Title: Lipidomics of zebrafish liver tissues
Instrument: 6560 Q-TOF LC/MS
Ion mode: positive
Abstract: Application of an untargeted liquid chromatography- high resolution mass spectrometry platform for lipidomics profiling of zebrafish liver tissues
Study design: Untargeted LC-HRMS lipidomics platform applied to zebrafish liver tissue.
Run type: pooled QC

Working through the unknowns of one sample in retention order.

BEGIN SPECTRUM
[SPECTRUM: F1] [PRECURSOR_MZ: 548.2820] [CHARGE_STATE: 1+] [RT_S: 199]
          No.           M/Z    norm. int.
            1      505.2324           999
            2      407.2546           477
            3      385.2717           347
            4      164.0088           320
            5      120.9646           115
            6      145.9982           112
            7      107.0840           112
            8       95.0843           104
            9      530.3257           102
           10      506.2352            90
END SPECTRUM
A weak lead: LPE 22:6, C27H44NO7P, [M+Na]+.
Peak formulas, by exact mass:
- 145.9982: C2H6NNaO3P+
- 164.0088: C2H8NNaO4P+
- 407.2546: C25H36NaO3+
- 505.2324: C25H39NaO7P+ (C2H5N lost)

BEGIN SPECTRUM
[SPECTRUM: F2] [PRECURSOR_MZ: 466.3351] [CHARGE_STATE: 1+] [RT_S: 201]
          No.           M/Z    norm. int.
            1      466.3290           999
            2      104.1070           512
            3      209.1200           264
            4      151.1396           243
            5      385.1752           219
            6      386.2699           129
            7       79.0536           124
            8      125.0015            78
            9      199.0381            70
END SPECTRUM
Ion formula probably C23H49NO6P+. A better scan would help confirm this.

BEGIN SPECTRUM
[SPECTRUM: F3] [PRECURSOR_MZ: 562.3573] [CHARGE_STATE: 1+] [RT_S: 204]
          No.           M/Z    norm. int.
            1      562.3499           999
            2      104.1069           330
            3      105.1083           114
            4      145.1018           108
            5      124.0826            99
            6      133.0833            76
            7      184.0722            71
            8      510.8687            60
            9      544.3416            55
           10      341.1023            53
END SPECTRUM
A weak lead: PC 20:2, C28H52NO8P, [M+H]+. A better scan would help confirm this.
Peak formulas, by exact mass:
- 104.1069: C5H14NO+
- 145.1018: C11H13+
- 184.0722: C5H15NO4P+
- 544.3416: C28H51NO7P+ (H2O lost)
- 562.3499: C28H53NO8P+ (precursor)

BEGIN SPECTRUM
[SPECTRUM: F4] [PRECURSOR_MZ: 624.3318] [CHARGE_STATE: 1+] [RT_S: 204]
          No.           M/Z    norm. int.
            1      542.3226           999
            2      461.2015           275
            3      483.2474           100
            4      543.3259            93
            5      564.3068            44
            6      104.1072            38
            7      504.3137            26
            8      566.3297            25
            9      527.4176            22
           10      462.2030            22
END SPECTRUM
A weak lead: PC 22:4;O, C30H52NO9P, [M+Na]+.

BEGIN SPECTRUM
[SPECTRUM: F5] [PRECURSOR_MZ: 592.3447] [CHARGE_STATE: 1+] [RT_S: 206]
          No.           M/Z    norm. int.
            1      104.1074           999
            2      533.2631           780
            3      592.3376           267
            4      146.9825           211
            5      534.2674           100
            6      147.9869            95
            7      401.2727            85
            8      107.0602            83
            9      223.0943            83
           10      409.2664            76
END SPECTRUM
A weak lead: LPC 22:5, C30H52NO7P, [M+Na]+.
Peak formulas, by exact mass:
- 104.1074: C5H14NO+
- 146.9825: C2H5NaO4P+
- 223.0943: C10H16NaO4+
- 533.2631: C27H43NaO7P+ (C3H9N lost)
- 592.3376: C30H52NNaO7P+ (precursor)

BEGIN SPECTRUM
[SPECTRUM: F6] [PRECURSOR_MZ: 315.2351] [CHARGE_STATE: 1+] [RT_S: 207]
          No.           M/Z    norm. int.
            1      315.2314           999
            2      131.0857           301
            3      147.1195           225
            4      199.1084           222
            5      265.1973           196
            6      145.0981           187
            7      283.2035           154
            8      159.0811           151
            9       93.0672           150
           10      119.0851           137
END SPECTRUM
Ion formula C21H31O2+; adduct and structure open.

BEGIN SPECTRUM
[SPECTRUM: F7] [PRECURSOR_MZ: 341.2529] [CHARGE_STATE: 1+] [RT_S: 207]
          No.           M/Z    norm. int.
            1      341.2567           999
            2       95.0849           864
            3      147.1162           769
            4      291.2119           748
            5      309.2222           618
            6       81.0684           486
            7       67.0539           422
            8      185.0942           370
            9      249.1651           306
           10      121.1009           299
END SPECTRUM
Mass differences fit CH4O to 309.2222. Fragments with one fitting formula: 121.1009 C9H13+, 95.0849 C7H11+, 67.0539 C5H7+. No formula scored well. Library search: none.

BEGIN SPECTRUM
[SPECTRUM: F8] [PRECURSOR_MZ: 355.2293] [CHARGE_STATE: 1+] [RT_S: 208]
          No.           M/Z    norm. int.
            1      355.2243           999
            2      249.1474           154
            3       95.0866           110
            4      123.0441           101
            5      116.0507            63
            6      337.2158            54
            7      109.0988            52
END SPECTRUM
Ion formula probably C23H31O3+.
Possible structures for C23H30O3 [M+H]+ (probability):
- CC(=O)Oc1ccc2c(c1)C=CC(C)(CCC=C(C)CCC=C(C)C)O2 0.20
- other 0.80
Peak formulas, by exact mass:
- 123.0441: C7H7O2+
- 249.1474: C15H21O3+
- 337.2158: C23H29O2+ (H2O lost)
- 355.2243: C23H31O3+ (precursor)
